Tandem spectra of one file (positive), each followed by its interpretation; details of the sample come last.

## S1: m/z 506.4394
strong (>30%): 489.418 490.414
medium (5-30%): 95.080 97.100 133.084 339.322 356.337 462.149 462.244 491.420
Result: Ion C28H60NO6+, likely [M+NH4]+ of C28H56O6; structure open. This scan alone may not settle the call. (p = 0.81). RT 33.3 min.
Ranked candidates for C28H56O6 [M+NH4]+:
0.37 CCCCCCCCC=CCCCCCCCCOCCOCCOCCOCCOCCO
0.63 other

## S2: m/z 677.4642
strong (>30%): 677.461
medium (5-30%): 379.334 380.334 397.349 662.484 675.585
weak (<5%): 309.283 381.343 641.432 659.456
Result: Ion formula probably C34H70KO10+. Another ion of the same compound would help confirm this. RT 32.9 min.

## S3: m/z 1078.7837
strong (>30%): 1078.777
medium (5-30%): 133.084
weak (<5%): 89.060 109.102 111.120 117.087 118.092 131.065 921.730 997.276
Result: Fragments with one fitting formula: 109.102 C8H13+, 89.060 C4H9O2+. RT 32.4 min.

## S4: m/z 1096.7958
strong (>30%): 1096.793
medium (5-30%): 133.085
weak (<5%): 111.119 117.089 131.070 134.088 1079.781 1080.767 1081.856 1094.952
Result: Ion C54H114NO20+, likely [M+NH4]+ of C54H110O20; structure open. This scan alone may not settle the call. (p = 0.86). RT 32.2 min.
Ranked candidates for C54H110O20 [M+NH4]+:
0.39 CCCCCCCCCCCCCCCCOCCOCCOCCOCCOCCOCCOCCOCCOCCOCCOCCOCCOCCOCCOCCOCCOCCOCCOCCO
0.61 other

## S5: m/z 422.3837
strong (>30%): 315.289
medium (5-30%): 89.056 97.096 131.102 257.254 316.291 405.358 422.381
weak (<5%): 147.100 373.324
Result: Ion C23H52NO5+, likely [M+NH4]+ of C23H48O5; structure open. Some main peaks are unassigned, so the spectrum may be mixed. RT 32.5 min.

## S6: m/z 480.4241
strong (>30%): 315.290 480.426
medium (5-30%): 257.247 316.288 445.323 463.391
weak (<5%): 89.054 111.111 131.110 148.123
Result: Ion formula probably C26H58NO6+. Some main peaks are unassigned, so the spectrum may be mixed. RT 33.3 min.

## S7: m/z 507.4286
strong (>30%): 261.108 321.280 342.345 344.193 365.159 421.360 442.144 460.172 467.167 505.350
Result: Ion formula probably C28H59O7+. Another ion of the same compound would help confirm this. Some main peaks are unassigned, so the spectrum may be mixed. RT 33.1 min.

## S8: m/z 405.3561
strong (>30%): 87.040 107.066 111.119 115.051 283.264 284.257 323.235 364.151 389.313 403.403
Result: Ion formula probably C23H49O5+. Another ion of the same compound would help confirm this. Some main peaks are unassigned, so the spectrum may be mixed. RT 32.6 min.

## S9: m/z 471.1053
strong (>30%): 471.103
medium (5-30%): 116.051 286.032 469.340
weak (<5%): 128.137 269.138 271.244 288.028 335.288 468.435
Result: No annotation. RT 31.9 min.

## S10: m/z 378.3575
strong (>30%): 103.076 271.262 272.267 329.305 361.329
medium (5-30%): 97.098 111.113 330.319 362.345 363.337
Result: Main product ions: 361.329 C21H45O4+, 329.305 C20H41O3+, 103.076 C5H11O2+. Ion C21H48NO4+, likely [M+NH4]+ of C21H44O4; structure open. Likely class: Organooxygen compounds. (p = 0.92). RT 33.0 min.

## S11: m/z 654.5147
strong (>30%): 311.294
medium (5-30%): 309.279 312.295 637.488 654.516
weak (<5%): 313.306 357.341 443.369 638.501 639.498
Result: [M+NH4]+ of C34H68O10; a weak lead is CCCCCCCCCCCCCCCCCC(=O)OCCOCCOCCOCCOCCOCCOCCOCCO or something close to it. Likely class: Fatty Acyls. (p = 0.68). RT 33.4 min.
Ranked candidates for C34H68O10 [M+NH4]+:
0.68 CCCCCCCCCCCCCCCCCC(=O)OCCOCCOCCOCCOCCOCCOCCOCCO
0.32 other

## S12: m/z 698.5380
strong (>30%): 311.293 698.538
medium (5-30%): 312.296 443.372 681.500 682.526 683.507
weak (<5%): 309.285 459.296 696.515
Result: [M+NH4]+ of C36H72O11; a weak lead is CCCCCCCCCCCCCCCCCC(=O)OCCOCCOCCOCCOCCOCCOCCOCCOCCO or something close to it. This scan alone may not settle the call. (p = 0.62). RT 33.3 min.
Ranked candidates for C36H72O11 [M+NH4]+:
0.62 CCCCCCCCCCCCCCCCCC(=O)OCCOCCOCCOCCOCCOCCOCCOCCOCCO
0.38 other

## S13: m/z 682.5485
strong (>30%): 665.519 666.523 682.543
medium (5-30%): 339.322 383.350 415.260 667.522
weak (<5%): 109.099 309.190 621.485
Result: Fragment formulas: 665.519 C36H73O10+, 339.322 C22H43O2+. Ion C36H76NO10+, likely [M+NH4]+ of C36H72O10; structure open. (p = 0.82). RT 33.0 min.
Ranked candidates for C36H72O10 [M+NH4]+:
0.45 CCCCCCCCC=CCCCCCCCCOCCOCCOCCOCCOCCOCCOCCOCCOCCO
0.04 CCCCCCCCCCCCCCCCCCCC(=O)OCCOCCOCCOCCOCCOCCOCCOCCO (in silico)
0.51 other

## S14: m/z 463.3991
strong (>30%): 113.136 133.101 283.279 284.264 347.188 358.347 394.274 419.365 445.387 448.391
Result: Ion formula probably C26H55O6+. Another ion of the same compound would help confirm this. Some main peaks are unassigned, so the spectrum may be mixed. RT 33.2 min.

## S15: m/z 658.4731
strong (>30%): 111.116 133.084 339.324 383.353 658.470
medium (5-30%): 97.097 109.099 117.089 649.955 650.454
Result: Fragment formulas: 339.324 C22H43O2+, 133.084 C6H13O3+, 111.116 C8H15+. Ion formula probably C32H68NO12+. (p = 0.58). RT 32.1 min.
Ranked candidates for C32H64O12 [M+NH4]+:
0.18 CCCCCCCCCCCC(=O)OCCOCCOCCOCCOCCOCCOCCOCCOCCOCCO
0.82 other

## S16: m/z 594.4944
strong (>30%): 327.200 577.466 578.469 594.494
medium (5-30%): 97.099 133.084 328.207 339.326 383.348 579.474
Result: Fragment formulas: 577.466 C32H65O8+, 327.200 C14H31O8+. [M+NH4]+ of C32H64O8; a weak lead is CCCCCCCCC=CCCCCCCCCOCCOCCOCCOCCOCCOCCOCCO or something close to it. (p = 0.56). RT 33.2 min.
Ranked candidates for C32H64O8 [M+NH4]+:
0.56 CCCCCCCCC=CCCCCCCCCOCCOCCOCCOCCOCCOCCOCCO
0.44 other

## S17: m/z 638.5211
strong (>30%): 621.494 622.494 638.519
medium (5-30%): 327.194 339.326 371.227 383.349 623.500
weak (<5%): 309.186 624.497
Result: Fragments: 621.494 C34H69O9+, 371.227 C16H35O9+, 339.326 C22H43O2+. Ion C34H72NO9+, likely [M+NH4]+ of C34H68O9; structure open. (p = 0.85). RT 33.1 min.
Ranked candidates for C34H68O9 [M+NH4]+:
0.40 CCCCCCCCC=CCCCCCCCCOCCOCCOCCOCCOCCOCCOCCOCCO
0.60 other

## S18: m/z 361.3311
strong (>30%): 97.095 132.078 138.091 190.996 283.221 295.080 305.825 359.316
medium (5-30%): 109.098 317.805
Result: Ion formula C21H45O4+; adduct and structure open. Another ion of the same compound would help confirm this. Some main peaks are unassigned, so the spectrum may be mixed. RT 33.0 min.

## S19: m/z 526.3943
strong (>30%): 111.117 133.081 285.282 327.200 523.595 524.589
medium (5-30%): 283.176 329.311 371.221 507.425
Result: Fragments with one fitting formula: 111.117 C8H15+. RT 32.5 min.

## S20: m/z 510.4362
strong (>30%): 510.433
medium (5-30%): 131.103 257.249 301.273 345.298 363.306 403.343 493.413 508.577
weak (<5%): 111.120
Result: Assigned ions: 493.413 C27H57O7+, 363.306 C20H43O5+. Ion C27H60NO7+, likely [M+NH4]+ of C27H56O7; structure open. RT 32.0 min.

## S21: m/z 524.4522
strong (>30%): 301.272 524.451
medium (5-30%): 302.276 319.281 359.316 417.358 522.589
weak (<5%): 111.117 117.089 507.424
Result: Main product ions: 507.424 C28H59O7+, 319.281 C18H39O4+, 111.117 C8H15+. Ion formula probably C28H62NO7+. Some main peaks are unassigned, so the spectrum may be mixed. RT 33.0 min.

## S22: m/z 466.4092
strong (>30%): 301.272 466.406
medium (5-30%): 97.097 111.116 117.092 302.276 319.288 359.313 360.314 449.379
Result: Fragment formulas: 117.092 C6H13O2+, 111.116 C8H15+. Ion C25H56NO6+, likely [M+NH4]+ of C25H52O6; structure open. Some main peaks are unassigned, so the spectrum may be mixed. RT 32.2 min.

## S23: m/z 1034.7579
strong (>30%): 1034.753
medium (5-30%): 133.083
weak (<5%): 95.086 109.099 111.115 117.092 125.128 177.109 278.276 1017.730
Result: Precursor loses NH3 to 1017.730. Fragments with one fitting formula: 111.115 C8H15+, 95.086 C7H11+. RT 32.5 min.

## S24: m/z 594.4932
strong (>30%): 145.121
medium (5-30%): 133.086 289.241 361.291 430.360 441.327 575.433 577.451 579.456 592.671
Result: Ion C32H68NO8+, likely [M+NH4]+ of C32H64O8; structure open. This scan alone may not settle the call. (p = 0.82). RT 31.9 min.
Ranked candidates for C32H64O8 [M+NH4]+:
0.31 1,6,11,16,21,26,31,36-octaoxacyclotetracontane, C1CCOCCCCOCCCCOCCCCOCCCCOCCCCOCCCCOCCCCOC1
0.69 other

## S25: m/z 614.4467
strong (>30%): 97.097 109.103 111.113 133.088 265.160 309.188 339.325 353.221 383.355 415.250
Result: Fragments with one fitting formula: 109.103 C8H13+. RT 32.2 min.

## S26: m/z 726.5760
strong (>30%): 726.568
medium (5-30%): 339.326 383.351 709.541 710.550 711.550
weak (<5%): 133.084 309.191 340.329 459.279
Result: Assigned ions: 709.541 C38H77O11+, 383.351 C24H47O3+, 339.326 C22H43O2+. [M+NH4]+ of C38H76O11; a weak lead is CCCCCCCCC=CCCCCCCCCOCCOCCOCCOCCOCCOCCOCCOCCOCCOCCO or something close to it. (p = 0.51). RT 32.9 min.
Ranked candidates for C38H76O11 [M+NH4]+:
0.51 CCCCCCCCC=CCCCCCCCCOCCOCCOCCOCCOCCOCCOCCOCCOCCOCCO
0.49 other

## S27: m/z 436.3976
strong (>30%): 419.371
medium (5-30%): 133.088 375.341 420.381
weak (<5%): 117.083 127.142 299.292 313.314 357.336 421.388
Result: Tentative formulas, best first: C28H54NS+ (46% of fragment height). Precursor loses NH3 to 419.371. RT 33.2 min.

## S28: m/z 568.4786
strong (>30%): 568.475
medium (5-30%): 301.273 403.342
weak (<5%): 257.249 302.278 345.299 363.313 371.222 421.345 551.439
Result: Main product ions: 363.313 C20H43O5+, 301.273 C18H37O3+, 257.249 C16H33O2+. Ion C30H66NO8+, likely [M+NH4]+ of C30H62O8; structure open. Likely class: Organooxygen compounds. (p = 0.80). RT 32.7 min.

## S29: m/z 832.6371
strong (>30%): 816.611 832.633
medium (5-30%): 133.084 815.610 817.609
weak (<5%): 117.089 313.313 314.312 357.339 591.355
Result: Fragment formulas: 815.610 C42H87O14+, 591.355 C26H55O14+, 133.084 C6H13O3+, 117.089 C6H13O2+. Ion C42H90NO14+, likely [M+NH4]+ of C42H86O14; structure open. RT 32.6 min.

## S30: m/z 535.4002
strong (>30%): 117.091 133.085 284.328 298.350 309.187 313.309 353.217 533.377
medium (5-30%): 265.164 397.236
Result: Assigned ions: 313.309 C20H41O2+, 117.091 C6H13O2+. Ion formula probably C32H55O6+. Some main peaks are unassigned, so the spectrum may be mixed. RT 32.2 min.

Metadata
Organism or sample type: Bacteria (unidentified marine isolate)
Acquired on: micrOTOF-Q II
Sample metadata: method: C18 reverse phase, ESI positive, micrOTOF-Q II; extract: ethyl acetate; insecticidal activity class: C; material: bacterial culture extract; medium: A1 liquid medium
Dataset: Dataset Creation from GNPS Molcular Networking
